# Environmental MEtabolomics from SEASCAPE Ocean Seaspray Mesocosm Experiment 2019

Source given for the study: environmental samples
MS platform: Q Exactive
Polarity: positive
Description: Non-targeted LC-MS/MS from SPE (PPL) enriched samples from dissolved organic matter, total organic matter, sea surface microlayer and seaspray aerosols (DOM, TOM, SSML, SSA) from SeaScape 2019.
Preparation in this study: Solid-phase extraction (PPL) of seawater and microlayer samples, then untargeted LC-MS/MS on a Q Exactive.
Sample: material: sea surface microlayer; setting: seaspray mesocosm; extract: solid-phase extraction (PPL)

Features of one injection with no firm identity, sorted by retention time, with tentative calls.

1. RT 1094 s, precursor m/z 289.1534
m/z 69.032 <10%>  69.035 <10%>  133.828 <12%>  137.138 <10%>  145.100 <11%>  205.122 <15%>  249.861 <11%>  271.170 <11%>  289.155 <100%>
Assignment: Composition C12H27NaO4P+; not identified further. Another ion of the same compound would help confirm this.

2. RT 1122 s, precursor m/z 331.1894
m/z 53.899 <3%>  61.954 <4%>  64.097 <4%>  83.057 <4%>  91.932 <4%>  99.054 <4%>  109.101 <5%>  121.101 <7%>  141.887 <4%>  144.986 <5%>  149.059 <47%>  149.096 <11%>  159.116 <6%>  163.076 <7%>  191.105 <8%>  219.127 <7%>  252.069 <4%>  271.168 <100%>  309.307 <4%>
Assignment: C20H27O4+; most likely C20H26O4 as [M+H]+. No structure assigned. A better scan would help confirm this. Confidence 0.83.
Annotated peaks: m/z 109.101 C8H13+; m/z 121.101 C9H13+; m/z 149.059 C9H9O2+ loss of C11H18O2; m/z 149.096 C10H13O+ loss of C10H14O3; m/z 159.116 C12H15+ loss of C8H12O4; m/z 271.168 C18H23O2+ loss of C2H4O2
Possible structures for C20H26O4 [M+H]+ (probability): COC(=O)C1(C)CCCC2(C)c3cc(OC)c(C=O)cc3CCC12 15%; not listed 85%

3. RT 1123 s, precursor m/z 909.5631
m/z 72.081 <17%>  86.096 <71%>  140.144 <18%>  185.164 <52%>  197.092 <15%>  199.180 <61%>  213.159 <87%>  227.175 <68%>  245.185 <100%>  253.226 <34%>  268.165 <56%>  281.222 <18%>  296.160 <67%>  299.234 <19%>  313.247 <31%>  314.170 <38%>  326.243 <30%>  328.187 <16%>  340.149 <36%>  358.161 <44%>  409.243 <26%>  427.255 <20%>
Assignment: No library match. Formula: undetermined. Low-mass fragments fit 86.096 C5H12N+, 72.081 C4H10N+. Often a marker: 86.096 (leucine or isoleucine immonium); isomers are possible.

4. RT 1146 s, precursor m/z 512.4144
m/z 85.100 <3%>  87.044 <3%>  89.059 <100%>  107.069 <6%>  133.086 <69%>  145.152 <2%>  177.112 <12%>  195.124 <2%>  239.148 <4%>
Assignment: [M+NH4]+ of C26H54O8; a weak lead is Dodecylheptaglycol, CCCCCCCCCCCCOCCOCCOCCOCCOCCOCCOCCO or something close to it. Class: Organooxygen compounds. Confidence 0.67.
Annotated peaks: m/z 89.059 C4H9O2+; m/z 107.069 C4H11O3+; m/z 133.086 C6H13O3+; m/z 177.112 C8H17O4+
Possible structures for C26H54O8 [M+NH4]+ (probability): Dodecylheptaglycol, CCCCCCCCCCCCOCCOCCOCCOCCOCCOCCOCCO 67%; not listed 33%

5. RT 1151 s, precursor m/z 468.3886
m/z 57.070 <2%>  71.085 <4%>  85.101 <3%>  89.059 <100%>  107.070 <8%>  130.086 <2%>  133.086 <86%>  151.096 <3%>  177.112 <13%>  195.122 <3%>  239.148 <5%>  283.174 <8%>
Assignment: C24H54NO7+; most likely C24H50O7 as [M+NH4]+. No structure assigned. Class: Organooxygen compounds. Confidence 0.83.
Annotated peaks: m/z 71.085 C5H11+; m/z 107.070 C4H11O3+; m/z 239.148 C10H23O6+; m/z 283.174 C12H27O7+ loss of C12H27N
Possible structures for C24H50O7 [M+NH4]+ (probability): Hexaethylene glycol monododecyl ether, CCCCCCCCCCCCOCCOCCOCCOCCOCCOCCO 38%; CCCCCCCCCCC(C)OCCOCCOCCOCCOCCOCCO (in silico) 5%; not listed 57%

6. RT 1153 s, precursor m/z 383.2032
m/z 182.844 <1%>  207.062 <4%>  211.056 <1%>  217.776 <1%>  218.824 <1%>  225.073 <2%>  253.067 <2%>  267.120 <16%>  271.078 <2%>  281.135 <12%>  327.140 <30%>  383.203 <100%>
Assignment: Likely Tributyl citrate, CCCCOC(=O)CC(O)(CC(=O)OCCCC)C(=O)OCCCC (C18H32O7, [M+Na]+). Class: Carboxylic acids and derivatives. Confidence 0.88.
Annotated peaks: m/z 207.062 C9H12NaO4+ loss of C9H20O3; m/z 225.073 C9H14NaO5+ loss of C9H18O2; m/z 253.067 C10H14NaO6+ loss of C8H18O; m/z 267.120 C12H20NaO5+ loss of C6H12O2; m/z 271.078 C10H16NaO7+ loss of C8H16; m/z 281.135 C13H22NaO5+ loss of C5H10O2; m/z 327.140 C14H24NaO7+ loss of C4H8; m/z 383.203 C18H32NaO7+ (precursor)
Possible structures for C18H32O7 [M+Na]+ (probability): Tributyl citrate, CCCCOC(=O)CC(O)(CC(=O)OCCCC)C(=O)OCCCC 88%; tris(2-methylpropyl) 2-hydroxypropane-1,2,3-tricarboxylate, CC(C)COC(=O)CC(O)(CC(=O)OCC(C)C)C(=O)OCC(C)C 6%; not listed 6%

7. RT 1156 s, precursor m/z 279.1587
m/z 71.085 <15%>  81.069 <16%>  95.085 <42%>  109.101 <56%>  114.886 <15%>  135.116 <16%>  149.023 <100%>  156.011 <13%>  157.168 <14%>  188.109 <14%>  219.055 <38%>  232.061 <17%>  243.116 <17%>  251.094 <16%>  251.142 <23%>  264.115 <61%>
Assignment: C16H23O4+; most likely C16H22O4 as [M+H]+. No structure assigned. Class: Benzene and substituted derivatives. Confidence 0.83.
Annotated peaks: m/z 71.085 C5H11+; m/z 81.069 C6H9+ loss of C10H14O4; m/z 95.085 C7H11+ loss of C9H12O4; m/z 109.101 C8H13+ loss of C8H10O4; m/z 135.116 C10H15+ loss of C6H8O4; m/z 149.023 C8H5O3+ loss of C8H18O
Possible structures for C16H22O4 [M+H]+ (probability): Octyl hydrogen phthalate, CCCCCCCCOC(=O)c1ccccc1C(=O)O 11%; 2-Methyl butyl propyl phthalate, CCCOC(=O)c1ccccc1C(=O)OCC(C)CC 5%; MEHP, CCCCC(CC)COC(=O)c1ccccc1C(=O)O 4%; 2-(5-methylheptoxycarbonyl)benzoic acid, CCC(C)CCCCOC(=O)c1ccccc1C(=O)O 4%; Diisobutyl phthalate, CC(C)COC(=O)c1ccccc1C(=O)OCC(C)C 3%; not listed 73%

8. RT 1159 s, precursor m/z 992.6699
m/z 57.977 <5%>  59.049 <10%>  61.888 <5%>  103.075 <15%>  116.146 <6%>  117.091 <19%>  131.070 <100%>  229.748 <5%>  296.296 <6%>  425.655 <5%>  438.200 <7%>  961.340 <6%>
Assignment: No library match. Formula: undetermined. Low-mass fragments fit 131.070 C6H11O3+, 117.091 C6H13O2+, 103.075 C5H11O2+, 59.049 C3H7O+.

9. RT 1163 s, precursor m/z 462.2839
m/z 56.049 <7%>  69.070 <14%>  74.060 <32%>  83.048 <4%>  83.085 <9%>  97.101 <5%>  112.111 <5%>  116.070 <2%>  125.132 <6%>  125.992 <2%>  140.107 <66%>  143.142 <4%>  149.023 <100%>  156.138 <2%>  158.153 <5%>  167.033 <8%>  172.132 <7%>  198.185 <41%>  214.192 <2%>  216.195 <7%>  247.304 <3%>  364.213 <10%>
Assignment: Best ion formula, uncertain: C26H40NO6+. Confidence 0.58.
Annotated peaks: m/z 56.049 C3H6N+; m/z 69.070 C5H9+; m/z 74.060 C3H8NO+; m/z 83.085 C6H11+; m/z 97.101 C7H13+; m/z 112.111 C7H14N+; m/z 125.132 C9H17+; m/z 140.107 C8H14NO+; m/z 149.023 C8H5O3+; m/z 158.153 C9H20NO+; m/z 167.033 C8H7O4+; m/z 172.132 C9H18NO2+; m/z 198.185 C12H24NO+; m/z 216.195 C12H26NO2+

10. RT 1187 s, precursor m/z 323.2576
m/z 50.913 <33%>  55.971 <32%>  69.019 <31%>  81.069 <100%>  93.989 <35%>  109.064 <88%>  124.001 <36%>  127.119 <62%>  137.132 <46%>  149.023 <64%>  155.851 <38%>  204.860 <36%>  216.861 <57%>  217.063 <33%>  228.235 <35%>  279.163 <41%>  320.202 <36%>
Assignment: Best ion formula, uncertain: C20H35O3+.

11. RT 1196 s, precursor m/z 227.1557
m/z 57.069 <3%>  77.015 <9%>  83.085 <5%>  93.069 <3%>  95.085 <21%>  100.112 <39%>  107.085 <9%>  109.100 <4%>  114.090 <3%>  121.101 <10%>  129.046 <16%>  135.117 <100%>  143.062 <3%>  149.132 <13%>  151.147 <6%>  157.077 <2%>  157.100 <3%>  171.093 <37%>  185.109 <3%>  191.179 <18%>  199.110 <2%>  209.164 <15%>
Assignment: Best ion formula, uncertain: C14H24Cl+. Confidence 0.66.
Annotated peaks: m/z 77.015 C3H6Cl+ loss of C11H18; m/z 83.085 C6H11+ loss of C8H13Cl; m/z 95.085 C7H11+ loss of C7H13Cl; m/z 107.085 C8H11+ loss of C6H13Cl; m/z 109.100 C8H13+ loss of C6H11Cl; m/z 121.101 C9H13+ loss of C5H11Cl; m/z 129.046 C7H10Cl+ loss of C7H14; m/z 135.117 C10H15+ loss of C4H9Cl; m/z 149.132 C11H17+ loss of C3H7Cl; m/z 151.147 C11H19+ loss of C3H5Cl; m/z 171.093 C10H16Cl+ loss of C4H8; m/z 191.179 C14H23+ loss of HCl

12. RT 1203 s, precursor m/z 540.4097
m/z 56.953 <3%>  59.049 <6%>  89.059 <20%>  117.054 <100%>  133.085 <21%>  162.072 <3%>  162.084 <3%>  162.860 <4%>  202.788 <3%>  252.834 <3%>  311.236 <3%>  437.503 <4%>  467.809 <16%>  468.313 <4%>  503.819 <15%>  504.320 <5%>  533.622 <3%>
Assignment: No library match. Formula candidates: C27H58NO9+, score 0.44. Low-mass fragments fit 133.085 C6H13O3+, 117.054 C5H9O3+, 89.059 C4H9O2+, 59.049 C3H7O+. Often a marker: 133.085 (polyethylene glycol unit), 89.059 (polyethylene glycol unit); isomers are possible.

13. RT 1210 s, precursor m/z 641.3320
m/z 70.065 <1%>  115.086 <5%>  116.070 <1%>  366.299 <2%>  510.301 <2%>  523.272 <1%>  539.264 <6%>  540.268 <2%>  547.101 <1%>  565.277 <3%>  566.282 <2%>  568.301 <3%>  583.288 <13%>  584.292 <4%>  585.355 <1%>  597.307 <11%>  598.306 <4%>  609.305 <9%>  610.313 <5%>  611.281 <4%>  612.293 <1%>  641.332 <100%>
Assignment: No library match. Formula: undetermined. Losses from the precursor: CH4O to 609.305. Low-mass fragments fit 116.070 C5H10NO2+, 115.086 C5H11N2O+, 70.065 C4H8N+.

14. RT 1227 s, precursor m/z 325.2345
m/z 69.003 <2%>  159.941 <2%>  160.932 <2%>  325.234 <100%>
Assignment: Best ion formula, uncertain: C17H34NaO4+. A better scan would help confirm this.

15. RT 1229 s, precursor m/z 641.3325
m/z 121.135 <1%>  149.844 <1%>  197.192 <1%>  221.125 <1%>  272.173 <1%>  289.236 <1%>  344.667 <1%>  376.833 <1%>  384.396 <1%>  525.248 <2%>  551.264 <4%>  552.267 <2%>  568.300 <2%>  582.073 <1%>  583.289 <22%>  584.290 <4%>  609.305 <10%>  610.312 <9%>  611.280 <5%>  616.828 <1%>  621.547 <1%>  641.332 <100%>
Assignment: C37H45N4O6+; most likely C37H44N4O6 as [M+H]+. No structure assigned. Class: Tetrapyrroles and derivatives. Confidence 0.82.
Annotated peaks: m/z 289.236 C16H33O4+; m/z 525.248 C31H33N4O4+ loss of C6H12O2; m/z 551.264 C33H35N4O4+ loss of C4H10O2; m/z 583.289 C34H39N4O5+ loss of C3H6O; m/z 609.305 C36H41N4O5+ loss of CH4O; m/z 610.312 C36H42N4O5+•; m/z 641.332 C37H45N4O6+ (precursor)
Possible structures for C37H44N4O6 [M+H]+ (probability): CCc1c(C)c2cc3[nH]c(cc4nc(c(CC(=O)OC)c5nc(cc1[nH]2)C(C)=C5C(=O)OC)C(CCC(=O)OC)C4C)c(C)c3CC 38%; C=Cc1c2[nH]c(c1C)C=C1NC(=C(CC(=O)OC)c3[nH]c(c(C)c3C(=O)OC)C=c3[nH]c(c(C)c3CC)=C2)C(CCC(=O)OC)C1C 11%; C=Cc1c(C)c2cc3nc(c(CC(=O)OC)c4[nH]c(cc5nc(cc1[nH]2)C(C)C5CC)c(C)c4C(=O)OC)C(CCC(=O)OC)C3C 9%; not listed 42%

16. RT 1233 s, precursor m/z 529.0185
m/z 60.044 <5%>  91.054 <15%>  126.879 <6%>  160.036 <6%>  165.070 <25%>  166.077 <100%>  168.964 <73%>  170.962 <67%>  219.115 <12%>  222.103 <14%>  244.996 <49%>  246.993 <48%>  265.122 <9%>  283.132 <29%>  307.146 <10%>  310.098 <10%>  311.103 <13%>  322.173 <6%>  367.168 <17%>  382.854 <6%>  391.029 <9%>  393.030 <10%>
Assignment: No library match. Formula: undetermined. Low-mass fragments fit 91.054 C7H7+, 60.044 C2H6NO+.

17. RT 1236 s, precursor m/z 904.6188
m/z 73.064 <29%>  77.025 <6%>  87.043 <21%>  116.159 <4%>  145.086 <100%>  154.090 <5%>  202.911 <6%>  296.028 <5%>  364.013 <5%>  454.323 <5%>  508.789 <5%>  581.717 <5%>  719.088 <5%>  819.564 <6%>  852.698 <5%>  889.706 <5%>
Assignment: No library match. Formula: undetermined. Low-mass fragments fit 145.086 C7H13O3+, 87.043 C4H7O2+, 73.064 C4H9O+.

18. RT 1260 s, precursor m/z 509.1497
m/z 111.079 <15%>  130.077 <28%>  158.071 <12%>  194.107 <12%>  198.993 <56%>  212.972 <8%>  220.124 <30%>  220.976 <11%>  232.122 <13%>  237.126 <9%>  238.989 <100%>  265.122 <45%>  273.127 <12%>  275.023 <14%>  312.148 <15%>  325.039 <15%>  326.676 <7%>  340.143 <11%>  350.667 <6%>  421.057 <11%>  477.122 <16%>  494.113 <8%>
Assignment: Reads as calcium adduct ion (CaC15H32N3O12Na+). Confidence 0.51.

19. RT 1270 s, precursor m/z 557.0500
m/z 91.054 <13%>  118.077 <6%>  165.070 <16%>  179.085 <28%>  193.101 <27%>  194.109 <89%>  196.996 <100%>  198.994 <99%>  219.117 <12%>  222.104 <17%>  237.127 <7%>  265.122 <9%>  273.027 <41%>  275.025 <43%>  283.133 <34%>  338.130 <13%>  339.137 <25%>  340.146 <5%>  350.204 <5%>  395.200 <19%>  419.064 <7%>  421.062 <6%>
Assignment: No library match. Formula: undetermined. Low-mass fragments fit 165.070 C13H9+, 91.054 C7H7+.

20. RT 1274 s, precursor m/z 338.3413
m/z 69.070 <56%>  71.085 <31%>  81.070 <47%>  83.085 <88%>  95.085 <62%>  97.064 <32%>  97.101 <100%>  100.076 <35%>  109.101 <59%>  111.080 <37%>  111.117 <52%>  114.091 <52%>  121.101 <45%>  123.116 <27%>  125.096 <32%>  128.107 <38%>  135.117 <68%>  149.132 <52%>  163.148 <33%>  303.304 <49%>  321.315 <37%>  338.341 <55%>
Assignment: C22H44NO+; most likely C22H43NO as [M+H]+. No structure assigned. Class: Fatty Acyls. Confidence 0.97.
Annotated peaks: m/z 69.070 C5H9+; m/z 71.085 C5H11+; m/z 81.070 C6H9+; m/z 83.085 C6H11+; m/z 95.085 C7H11+; m/z 97.064 C6H9O+; m/z 97.101 C7H13+; m/z 100.076 C5H10NO+; m/z 109.101 C8H13+; m/z 111.080 C7H11O+; m/z 111.117 C8H15+; m/z 114.091 C6H12NO+; m/z 121.101 C9H13+; m/z 123.116 C9H15+; m/z 125.096 C8H13O+; m/z 128.107 C7H14NO+; m/z 135.117 C10H15+; m/z 149.132 C11H17+ loss of C11H27NO; m/z 163.148 C12H19+ loss of C10H25NO; m/z 303.304 C22H39+ loss of H2O + NH3; m/z 321.315 C22H41O+ loss of NH3; m/z 338.341 C22H44NO+ (precursor)

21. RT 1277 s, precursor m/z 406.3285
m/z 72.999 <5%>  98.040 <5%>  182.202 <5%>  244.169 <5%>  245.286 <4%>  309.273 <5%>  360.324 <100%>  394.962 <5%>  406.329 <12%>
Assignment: Best ion formula, uncertain: C23H45NNaO3+. A better scan would help confirm this. Confidence 0.73.
Annotated peaks: m/z 360.324 C22H43NNaO+ loss of CH2O2; m/z 406.329 C23H45NNaO3+ (precursor)
Possible structures for C23H45NO3 [M+Na]+ (probability): Serinolamide A, CCCCCCCCCCCCCC=CCCC(=O)N(C)C(CO)COC 17%; not listed 83%

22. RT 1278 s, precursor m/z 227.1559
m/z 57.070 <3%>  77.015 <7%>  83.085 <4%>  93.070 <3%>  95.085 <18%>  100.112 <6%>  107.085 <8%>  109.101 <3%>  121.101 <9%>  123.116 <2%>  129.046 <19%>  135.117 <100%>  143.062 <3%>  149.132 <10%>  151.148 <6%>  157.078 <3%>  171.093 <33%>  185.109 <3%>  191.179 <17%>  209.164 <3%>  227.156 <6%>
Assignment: Best ion formula, uncertain: C14H24Cl+. Confidence 0.66.
Annotated peaks: m/z 77.015 C3H6Cl+ loss of C11H18; m/z 95.085 C7H11+ loss of C7H13Cl; m/z 107.085 C8H11+ loss of C6H13Cl; m/z 121.101 C9H13+ loss of C5H11Cl; m/z 129.046 C7H10Cl+ loss of C7H14; m/z 135.117 C10H15+ loss of C4H9Cl; m/z 149.132 C11H17+ loss of C3H7Cl; m/z 151.148 C11H19+ loss of C3H5Cl; m/z 171.093 C10H16Cl+ loss of C4H8; m/z 191.179 C14H23+ loss of HCl; m/z 227.156 C14H24Cl+ (precursor)
